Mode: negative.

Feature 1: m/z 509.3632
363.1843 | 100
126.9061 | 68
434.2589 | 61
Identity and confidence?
Tentative composition C27H54ClO6-. This ion alone may not settle the call. Much of the strong signal is not assigned to this ion. Observed at 10.3 min.

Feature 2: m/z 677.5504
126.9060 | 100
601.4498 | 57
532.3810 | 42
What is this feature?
Likely inorganic or metal-containing ion. This scan alone may not settle the call. Observed at 10.3 min.

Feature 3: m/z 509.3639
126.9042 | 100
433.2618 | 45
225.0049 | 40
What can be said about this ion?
Tentative composition C33H49O4-. This scan alone may not settle the call. Much of the strong signal is not assigned to this ion. Observed at 10.6 min.

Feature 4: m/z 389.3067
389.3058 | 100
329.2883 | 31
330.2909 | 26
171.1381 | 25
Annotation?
Ion formula C25H41O3-; adduct and structure open. This scan alone may not settle the call. Observed at 10.3 min.

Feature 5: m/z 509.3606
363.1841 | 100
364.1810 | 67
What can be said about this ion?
Tentative composition C27H54ClO6-. This ion alone may not settle the call. Much of the strong signal is not assigned to this ion. Observed at 10.4 min.

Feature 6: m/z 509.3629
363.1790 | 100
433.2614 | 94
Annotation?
Tentative composition C33H49O4-. This scan alone may not settle the call. Much of the strong signal is not assigned to this ion. Observed at 10.5 min.

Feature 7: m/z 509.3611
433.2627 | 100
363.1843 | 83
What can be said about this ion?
Tentative composition C27H54ClO6-. This ion alone may not settle the call. Much of the strong signal is not assigned to this ion. Observed at 10.3 min.

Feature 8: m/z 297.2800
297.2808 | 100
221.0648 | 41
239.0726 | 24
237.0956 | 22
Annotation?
Tentative composition C19H37O2-. Observed at 10.4 min.

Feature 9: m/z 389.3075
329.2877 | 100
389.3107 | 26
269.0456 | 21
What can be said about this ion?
Ion formula C25H41O3-; adduct and structure open. This scan alone may not settle the call. Observed at 10.4 min.

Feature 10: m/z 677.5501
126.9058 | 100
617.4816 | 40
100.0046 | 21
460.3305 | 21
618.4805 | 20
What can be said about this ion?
Likely inorganic or metal-containing ion. This scan alone may not settle the call. Observed at 10.5 min.

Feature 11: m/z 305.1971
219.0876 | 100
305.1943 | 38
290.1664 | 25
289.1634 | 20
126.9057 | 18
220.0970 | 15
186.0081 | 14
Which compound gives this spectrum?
Tentative composition C15H29O6-. This scan alone may not settle the call. Observed at 10.2 min.
Peaks:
305.1943 C15H29O6- precursor
219.0876 C9H15O6- (C6H14 lost)

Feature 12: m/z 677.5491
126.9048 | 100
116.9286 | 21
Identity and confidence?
Likely inorganic or metal-containing ion. This scan alone may not settle the call. Observed at 10.5 min.

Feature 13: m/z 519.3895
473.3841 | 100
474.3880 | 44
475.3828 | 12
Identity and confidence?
Ion formula C28H55O8-; adduct and structure open. This scan alone may not settle the call. Observed at 10.3 min.
Peaks:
473.3841 C27H53O6- (CH2O2 lost)

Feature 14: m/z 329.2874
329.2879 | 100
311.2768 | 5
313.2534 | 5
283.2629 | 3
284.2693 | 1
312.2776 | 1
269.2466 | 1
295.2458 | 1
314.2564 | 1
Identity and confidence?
Tentative composition C20H41OS-. This scan alone may not settle the call. Observed at 10.4 min.

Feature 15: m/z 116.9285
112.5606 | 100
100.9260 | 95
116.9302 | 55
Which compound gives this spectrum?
Likely inorganic or metal-containing ion. This scan alone may not settle the call. Observed at 10.3 min.

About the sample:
Source: Asparagopsis taxiformis
MS platform: Bruker timsTOF
Sample: sampling year: 2021; material: gametophyte thalli; time: Fall; chromatography: Reversed phase; Phenomenex Kinetex C18 (50 x 2.1mm,1.7um); month: 10
Data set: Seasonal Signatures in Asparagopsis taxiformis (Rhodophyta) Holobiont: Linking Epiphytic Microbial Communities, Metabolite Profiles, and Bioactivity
